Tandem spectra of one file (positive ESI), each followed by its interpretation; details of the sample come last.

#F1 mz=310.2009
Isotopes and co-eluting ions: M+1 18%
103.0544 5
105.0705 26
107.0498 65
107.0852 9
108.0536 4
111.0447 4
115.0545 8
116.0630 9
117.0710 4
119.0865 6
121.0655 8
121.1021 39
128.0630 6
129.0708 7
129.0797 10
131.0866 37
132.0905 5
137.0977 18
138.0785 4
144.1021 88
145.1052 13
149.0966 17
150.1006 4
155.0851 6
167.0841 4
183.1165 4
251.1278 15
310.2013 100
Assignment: A weak lead: CAR 10:3, C17H27NO4, [M+H]+. (p = 0.53). Elutes at 6.3 min. Energy setting: 15.
Annotated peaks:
  103.0544 C8H7+
  105.0705 C8H9+
  107.0498 C7H7O+
  107.0852 C8H11+
  111.0447 C6H7O2+ (C11H21NO2 lost)
  115.0545 C9H7+ (C8H21NO4 lost)
  117.0710 C9H9+ (C8H19NO4 lost)
  119.0865 C9H11+ (C8H17NO4 lost)
  121.0655 C8H9O+ (C9H19NO3 lost)
  121.1021 C9H13+ (C8H15NO4 lost)
  129.0708 C10H9+ (C7H19NO4 lost)
  131.0866 C10H11+ (C7H17NO4 lost)
  144.1021 C7H14NO2+ (C10H14O2 lost)
  149.0966 C10H13O+ (C7H15NO3 lost)
  155.0851 C12H11+ (C5H17NO4 lost)
  183.1165 C14H15+ (C3H13NO4 lost)
  251.1278 C14H19O4+ (C3H9N lost)
  310.2013 C17H28NO4+ precursor

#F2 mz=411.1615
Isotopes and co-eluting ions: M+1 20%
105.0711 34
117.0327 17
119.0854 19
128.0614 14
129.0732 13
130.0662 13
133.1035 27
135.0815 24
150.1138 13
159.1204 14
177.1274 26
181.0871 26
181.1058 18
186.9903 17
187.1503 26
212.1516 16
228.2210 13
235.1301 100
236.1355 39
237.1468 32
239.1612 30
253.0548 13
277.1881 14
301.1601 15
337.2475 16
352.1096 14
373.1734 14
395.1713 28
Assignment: Mass differences fit C6H8O6 to 235.1301. Low-mass fragments fit 135.0815 C9H11O+, 130.0662 C9H8N+, 119.0854 C9H11+, 105.0711 C8H9+. Formula: undetermined. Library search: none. Elutes at 6.3 min. Energy setting: 15.

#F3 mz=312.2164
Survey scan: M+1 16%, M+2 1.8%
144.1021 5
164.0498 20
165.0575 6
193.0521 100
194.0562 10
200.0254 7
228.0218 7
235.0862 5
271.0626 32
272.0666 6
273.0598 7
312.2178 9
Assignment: Ion formula probably C17H30NO4+. A better scan would help confirm this. Much of the strong signal is not assigned to this ion. Elutes at 6.4 min. Energy setting: 15.

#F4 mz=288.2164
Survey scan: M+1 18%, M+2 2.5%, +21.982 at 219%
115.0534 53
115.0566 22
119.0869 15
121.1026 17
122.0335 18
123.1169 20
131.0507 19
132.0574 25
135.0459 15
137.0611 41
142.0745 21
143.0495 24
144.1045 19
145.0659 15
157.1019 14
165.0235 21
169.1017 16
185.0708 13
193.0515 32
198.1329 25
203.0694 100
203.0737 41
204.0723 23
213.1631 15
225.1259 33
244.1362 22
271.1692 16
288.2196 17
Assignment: Low-mass fragments fit 123.1169 C9H15+. Formula: undetermined. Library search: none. Elutes at 6.4 min. Energy setting: 15.

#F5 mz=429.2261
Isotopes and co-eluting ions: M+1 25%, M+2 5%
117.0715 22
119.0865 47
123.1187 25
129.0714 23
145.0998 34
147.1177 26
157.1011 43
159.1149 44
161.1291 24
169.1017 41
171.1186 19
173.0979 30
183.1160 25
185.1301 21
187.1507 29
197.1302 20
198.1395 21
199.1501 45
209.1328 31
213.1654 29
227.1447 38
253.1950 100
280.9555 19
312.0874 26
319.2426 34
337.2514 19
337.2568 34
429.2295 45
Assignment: Ion formula probably C25H33O6+. A better scan would help confirm this. (p = 0.78). Elutes at 6.4 min. Energy setting: 15.
Annotated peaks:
  119.0865 C9H11+
  129.0714 C10H9+
  147.1177 C11H15+
  157.1011 C12H13+
  169.1017 C13H13+
  183.1160 C14H15+
  199.1501 C15H19+
  209.1328 C16H17+
  213.1654 C16H21+
  227.1447 C16H19O+
  253.1950 C19H25+ (C6H8O6 lost)
  429.2295 C25H33O6+ precursor

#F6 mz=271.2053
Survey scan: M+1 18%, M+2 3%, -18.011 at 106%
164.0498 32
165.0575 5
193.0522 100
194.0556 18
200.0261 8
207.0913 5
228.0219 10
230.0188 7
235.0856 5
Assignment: Ion formula probably C19H27O+. Another ion of the same compound would help confirm this. Much of the strong signal is not assigned to this ion. Elutes at 6.4 min. Energy setting: 15.

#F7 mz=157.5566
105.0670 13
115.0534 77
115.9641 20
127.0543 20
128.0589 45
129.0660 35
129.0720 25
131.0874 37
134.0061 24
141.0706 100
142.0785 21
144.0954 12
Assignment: Formula: undetermined. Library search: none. Elutes at 6.5 min. Energy setting: 15.

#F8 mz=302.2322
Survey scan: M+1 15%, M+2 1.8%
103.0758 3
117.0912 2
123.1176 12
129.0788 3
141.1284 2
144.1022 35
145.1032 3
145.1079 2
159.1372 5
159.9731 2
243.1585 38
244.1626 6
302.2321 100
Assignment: Probably CAR 9:0, C16H31NO4, as [M+H]+. (p = 0.80). Elutes at 6.5 min. Energy setting: 15.
Annotated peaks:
  103.0758 C5H11O2+ (C11H21NO2 lost)
  117.0912 C6H13O2+ (C10H19NO2 lost)
  123.1176 C9H15+ (C7H17NO4 lost)
  141.1284 C9H17O+ (C7H15NO3 lost)
  144.1022 C7H14NO2+ (C9H18O2 lost)
  159.1372 C9H19O2+ (C7H13NO2 lost)
  243.1585 C13H23O4+ (C3H9N lost)
  302.2321 C16H32NO4+ precursor

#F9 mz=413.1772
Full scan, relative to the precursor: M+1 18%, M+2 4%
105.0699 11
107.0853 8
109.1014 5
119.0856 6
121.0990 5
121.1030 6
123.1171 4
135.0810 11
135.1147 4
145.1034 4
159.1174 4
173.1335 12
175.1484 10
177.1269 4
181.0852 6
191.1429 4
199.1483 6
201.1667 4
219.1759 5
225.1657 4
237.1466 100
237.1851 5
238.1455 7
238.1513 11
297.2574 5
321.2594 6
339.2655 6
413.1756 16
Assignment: Mass differences fit C6H8O6 to 237.1466. Low-mass fragments fit 173.1335 C13H17+, 119.0856 C9H11+, 105.0699 C8H9+. Formula: undetermined. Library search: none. Elutes at 6.5 min. Energy setting: 15.

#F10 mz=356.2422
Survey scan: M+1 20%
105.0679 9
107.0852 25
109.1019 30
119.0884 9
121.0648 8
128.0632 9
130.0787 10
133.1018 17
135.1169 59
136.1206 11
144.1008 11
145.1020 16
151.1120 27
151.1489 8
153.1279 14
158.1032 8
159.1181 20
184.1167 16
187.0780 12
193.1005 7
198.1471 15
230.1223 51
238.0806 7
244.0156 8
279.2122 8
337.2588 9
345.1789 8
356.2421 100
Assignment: Ion formula probably C19H34NO5+. A better scan would help confirm this. (p = 0.80). Elutes at 6.5 min. Energy setting: 15.
Annotated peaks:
  107.0852 C8H11+
  109.1019 C8H13+
  121.0648 C8H9O+
  133.1018 C10H13+
  135.1169 C10H15+
  144.1008 C7H14NO2+
  145.1020 C11H13+
  151.1120 C10H15O+
  151.1489 C11H19+
  153.1279 C10H17O+
  159.1181 C12H15+ (C7H19NO5 lost)
  193.1005 C15H13+ (C4H21NO5 lost)
  356.2421 C19H34NO5+ precursor

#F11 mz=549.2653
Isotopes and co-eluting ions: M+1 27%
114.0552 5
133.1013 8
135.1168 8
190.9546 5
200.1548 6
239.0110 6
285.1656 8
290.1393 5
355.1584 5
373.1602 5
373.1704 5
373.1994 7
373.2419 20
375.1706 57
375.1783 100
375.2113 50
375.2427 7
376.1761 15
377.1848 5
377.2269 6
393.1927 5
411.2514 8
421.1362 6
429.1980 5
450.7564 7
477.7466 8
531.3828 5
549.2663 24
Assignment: Low-mass fragments fit 135.1168 C10H15+, 133.1013 C10H13+, 114.0552 C5H8NO2+. Formula: undetermined. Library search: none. Elutes at 6.6 min. Energy setting: 15.

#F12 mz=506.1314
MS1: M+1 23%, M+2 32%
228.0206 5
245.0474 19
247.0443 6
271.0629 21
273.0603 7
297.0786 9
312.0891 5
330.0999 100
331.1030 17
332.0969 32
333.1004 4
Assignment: Mass differences fit C6H8O6 to 330.0999. Formula candidates: C23H24NO12+ 0.20. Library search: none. Elutes at 6.6 min. Energy setting: 15.

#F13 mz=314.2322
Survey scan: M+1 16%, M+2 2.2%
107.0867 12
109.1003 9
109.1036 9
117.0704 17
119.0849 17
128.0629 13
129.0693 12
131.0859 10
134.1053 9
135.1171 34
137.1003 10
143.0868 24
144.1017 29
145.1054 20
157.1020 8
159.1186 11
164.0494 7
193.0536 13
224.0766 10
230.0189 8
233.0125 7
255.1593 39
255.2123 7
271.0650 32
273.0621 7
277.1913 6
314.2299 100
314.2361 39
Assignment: The ion is C17H32NO4+. Likely class: Fatty Acyls. A better scan would help confirm this. (p = 0.95). Elutes at 6.6 min. Energy setting: 15.
Annotated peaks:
  107.0867 C8H11+
  109.1003 C8H13+
  117.0704 C9H9+ (C8H23NO4 lost)
  119.0849 C9H11+ (C8H21NO4 lost)
  129.0693 C10H9+ (C7H23NO4 lost)
  131.0859 C10H11+ (C7H21NO4 lost)
  135.1171 C10H15+ (C7H17NO4 lost)
  143.0868 C11H11+ (C6H21NO4 lost)
  144.1017 C7H14NO2+ (C10H18O2 lost)
  157.1020 C12H13+ (C5H19NO4 lost)
  255.1593 C14H23O4+ (C3H9N lost)
  314.2299 C17H32NO4+ precursor
  314.2361 C17H32NO4+ precursor

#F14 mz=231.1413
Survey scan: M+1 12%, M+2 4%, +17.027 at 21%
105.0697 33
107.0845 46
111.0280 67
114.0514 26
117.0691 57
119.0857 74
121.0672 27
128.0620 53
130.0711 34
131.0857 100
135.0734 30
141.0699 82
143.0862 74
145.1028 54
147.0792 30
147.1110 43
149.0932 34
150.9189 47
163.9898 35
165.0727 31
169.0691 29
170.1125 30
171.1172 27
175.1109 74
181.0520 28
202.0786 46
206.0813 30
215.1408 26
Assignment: Formula: undetermined. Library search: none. Elutes at 6.6 min. Energy setting: 15.

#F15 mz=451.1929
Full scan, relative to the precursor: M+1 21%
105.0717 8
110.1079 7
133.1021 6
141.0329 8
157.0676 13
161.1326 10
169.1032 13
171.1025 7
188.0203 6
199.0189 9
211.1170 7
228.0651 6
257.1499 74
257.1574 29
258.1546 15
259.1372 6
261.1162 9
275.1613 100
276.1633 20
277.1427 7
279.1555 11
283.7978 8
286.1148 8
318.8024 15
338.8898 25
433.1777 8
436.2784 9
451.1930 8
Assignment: Ion formula probably C21H32NaO9+. (p = 0.58). Elutes at 6.7 min. Energy setting: 15.
Annotated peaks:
  133.1021 C10H13+
  161.1326 C12H17+
  171.1025 C9H15O3+
  211.1170 C8H19O6+
  257.1499 C15H22NaO2+ (C6H10O7 lost)
  275.1613 C15H24NaO3+ (C6H8O6 lost)
  279.1555 C14H24NaO4+ (C7H8O5 lost)
  451.1930 C21H32NaO9+ precursor

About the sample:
Mass spectrometer: Waters SYNAPT G2-S
